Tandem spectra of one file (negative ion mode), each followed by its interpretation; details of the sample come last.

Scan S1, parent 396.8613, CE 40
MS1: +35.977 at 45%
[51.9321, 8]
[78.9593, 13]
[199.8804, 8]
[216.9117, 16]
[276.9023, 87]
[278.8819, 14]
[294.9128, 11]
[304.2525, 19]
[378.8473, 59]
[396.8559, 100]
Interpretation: Reads as inorganic or metal-containing ion. (p = 0.80). Retention 17.5 min.

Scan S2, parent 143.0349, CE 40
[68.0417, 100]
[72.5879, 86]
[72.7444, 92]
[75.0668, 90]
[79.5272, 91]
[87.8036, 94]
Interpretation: Best ion formula, uncertain: C6H7O4-. This ion alone may not settle the call. The spectrum may be mixed. Retention 17.4 min.

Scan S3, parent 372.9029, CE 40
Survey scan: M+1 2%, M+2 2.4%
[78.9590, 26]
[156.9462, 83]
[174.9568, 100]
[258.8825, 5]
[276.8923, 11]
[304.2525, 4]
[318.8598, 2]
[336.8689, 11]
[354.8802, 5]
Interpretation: Reads as inorganic or metal-containing ion. (p = 0.80). Retention 17.4 min.

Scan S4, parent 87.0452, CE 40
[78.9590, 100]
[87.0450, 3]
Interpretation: Best ion formula, uncertain: C4H7O2-. Some main peaks are unassigned, so the spectrum may be mixed. The spectrum may be mixed. Retention 17.4 min.

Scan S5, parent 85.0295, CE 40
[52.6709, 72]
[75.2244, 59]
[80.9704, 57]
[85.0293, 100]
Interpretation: Ion formula C4H5O2-; adduct and structure open. Possibly formed in the source. Some main peaks are unassigned, so the spectrum may be mixed. The spectrum may be mixed. Retention 17.4 min.

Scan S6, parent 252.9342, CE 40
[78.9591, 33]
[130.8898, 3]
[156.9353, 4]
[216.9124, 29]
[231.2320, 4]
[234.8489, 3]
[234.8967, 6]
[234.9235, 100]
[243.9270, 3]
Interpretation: Reads as inorganic or metal-containing ion. (p = 0.80). Retention 17.4 min.

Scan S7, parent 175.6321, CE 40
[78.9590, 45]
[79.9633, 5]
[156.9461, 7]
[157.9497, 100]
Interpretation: Reads as inorganic or metal-containing ion. (p = 0.80) The spectrum may be mixed. Retention 17.4 min.

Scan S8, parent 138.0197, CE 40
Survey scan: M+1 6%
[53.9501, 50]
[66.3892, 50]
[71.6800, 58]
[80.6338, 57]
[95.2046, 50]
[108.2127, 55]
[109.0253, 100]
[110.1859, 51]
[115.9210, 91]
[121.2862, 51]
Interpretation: Ion formula C6H4NO3-; adduct and structure open. Some main peaks are unassigned, so the spectrum may be mixed. Retention 17.4 min.

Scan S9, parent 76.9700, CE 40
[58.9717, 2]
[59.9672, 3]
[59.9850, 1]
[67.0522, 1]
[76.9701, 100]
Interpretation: Reads as inorganic or metal-containing ion. (p = 0.65). Retention 17.4 min.

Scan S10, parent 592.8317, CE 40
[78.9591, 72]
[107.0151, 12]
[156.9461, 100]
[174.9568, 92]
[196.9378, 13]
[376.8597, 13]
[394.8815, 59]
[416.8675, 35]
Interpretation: Reads as inorganic or metal-containing ion. (p = 0.80). Retention 17.4 min.

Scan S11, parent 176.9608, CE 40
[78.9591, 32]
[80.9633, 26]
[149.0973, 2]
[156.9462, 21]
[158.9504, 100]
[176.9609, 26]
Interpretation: Reads as inorganic or metal-containing ion. (p = 0.80). Retention 17.5 min.

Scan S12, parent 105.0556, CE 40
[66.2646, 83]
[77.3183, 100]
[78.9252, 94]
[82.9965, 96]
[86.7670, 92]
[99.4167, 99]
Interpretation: Best ion formula, uncertain: C4H9O3-. This ion alone may not settle the call. Some main peaks are unassigned, so the spectrum may be mixed. Retention 17.4 min.

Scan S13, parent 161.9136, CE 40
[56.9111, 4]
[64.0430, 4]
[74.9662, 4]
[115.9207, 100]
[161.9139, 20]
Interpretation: Reads as inorganic or metal-containing ion. (p = 0.65). Retention 17.4 min.

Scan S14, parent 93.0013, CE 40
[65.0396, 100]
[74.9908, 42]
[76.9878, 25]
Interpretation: Best ion formula, uncertain: C2H5O2S-. This ion alone may not settle the call. The spectrum may be mixed. Retention 17.4 min.

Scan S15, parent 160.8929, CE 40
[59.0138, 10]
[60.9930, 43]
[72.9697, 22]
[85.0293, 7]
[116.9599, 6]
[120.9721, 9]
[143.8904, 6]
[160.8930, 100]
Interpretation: No annotation. The spectrum may be mixed. Retention 17.5 min.

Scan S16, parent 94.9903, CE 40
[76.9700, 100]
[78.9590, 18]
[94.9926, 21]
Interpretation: Best ion formula, uncertain: CH4O3P-. Some main peaks are unassigned, so the spectrum may be mixed. The spectrum may be mixed. Retention 17.5 min.

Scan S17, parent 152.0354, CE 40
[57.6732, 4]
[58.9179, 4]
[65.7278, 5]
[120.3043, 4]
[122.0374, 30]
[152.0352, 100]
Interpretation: Ion formula C7H6NO3-; adduct and structure open. This scan alone may not settle the call. Retention 17.4 min.

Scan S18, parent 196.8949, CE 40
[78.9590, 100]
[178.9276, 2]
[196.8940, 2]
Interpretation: Reads as inorganic or metal-containing ion. (p = 0.80) The spectrum may be mixed. Retention 17.4 min.

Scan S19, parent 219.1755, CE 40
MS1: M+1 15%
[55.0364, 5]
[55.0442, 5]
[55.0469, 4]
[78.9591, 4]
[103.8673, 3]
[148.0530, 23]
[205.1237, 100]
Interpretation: Best ion formula, uncertain: C15H23O-. Some main peaks are unassigned, so the spectrum may be mixed. Retention 17.4 min.

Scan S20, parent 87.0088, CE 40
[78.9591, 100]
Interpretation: Best ion formula, uncertain: C3H3O3-. Some main peaks are unassigned, so the spectrum may be mixed. The spectrum may be mixed. Retention 17.5 min.

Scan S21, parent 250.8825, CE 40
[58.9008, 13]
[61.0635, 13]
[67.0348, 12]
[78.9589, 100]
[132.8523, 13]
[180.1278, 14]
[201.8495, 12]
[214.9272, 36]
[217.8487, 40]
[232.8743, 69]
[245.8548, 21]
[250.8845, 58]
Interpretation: Reads as inorganic or metal-containing ion. (p = 0.80). Retention 17.5 min.

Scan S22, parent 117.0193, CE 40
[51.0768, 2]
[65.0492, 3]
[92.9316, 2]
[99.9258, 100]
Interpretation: Best ion formula, uncertain: C4H5O4-. The spectrum may be mixed. Retention 17.4 min.

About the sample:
Instrument: Thermo Q Exactive HF-X Orbitrap
Run details: run type: pooled QC; method: negative ion data-dependent MS/MS; chromatography: HILIC; SeQuant ZIC- pHILIC (150 x 2.1mm,5um); material: Blood (serum)
Dataset: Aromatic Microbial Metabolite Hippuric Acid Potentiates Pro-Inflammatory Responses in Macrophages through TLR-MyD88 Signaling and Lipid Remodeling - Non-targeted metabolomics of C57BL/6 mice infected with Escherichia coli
